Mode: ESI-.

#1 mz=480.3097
78.959 | 20 (O3P-)
152.996 | 2
168.043 | 3
224.070 | 8 (C7H15NO5P-)
255.233 | 100 (C16H31O2-)
256.236 | 7
480.310 | 21 (precursor)
Call: Ion C23H47NO7P-, likely [M-H]- of C23H48NO7P; structure open. Likely class: Glycerophospholipids. Confidence 0.99. Collision energy 27.5.
Chance of each structure for C23H48NO7P [M-H]-: 30% CCCCCCCCCCCCCCCC(=O)OCC(O)COP(=O)(O)OCCN(C)C | 70% other

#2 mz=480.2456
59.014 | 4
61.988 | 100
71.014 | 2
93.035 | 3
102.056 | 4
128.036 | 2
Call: Candidate ion formulas, none certain: C21H38NO11- (score 0.90, explains 100%). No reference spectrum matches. Collision energy 27.5.

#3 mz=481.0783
59.014 | 7 (C2H3O2-)
71.014 | 4
89.025 | 3
101.024 | 3
133.030 | 3
173.025 | 2
176.035 | 2
181.066 | 2
191.057 | 4
208.053 | 3
209.061 | 9 (C14H9O2-)
219.045 | 4
235.040 | 4
236.047 | 3
237.056 | 19 (C15H9O3-)
248.048 | 8
253.051 | 2
263.035 | 4
264.043 | 7
265.051 | 100 (C16H9O4-)
266.056 | 5
279.030 | 3
281.046 | 5 (C16H9O5-)
295.025 | 2
308.030 | 2
309.041 | 18 (C17H9O6- (loss of C7H8O5))
352.024 | 7
481.078 | 7 (precursor)
Call: Ion formula probably C24H17O11-. Confidence 0.89. Collision energy 27.5.

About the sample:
Species named by the depositors: Clematis chinensis
MS platform: Q Exactive
Dataset: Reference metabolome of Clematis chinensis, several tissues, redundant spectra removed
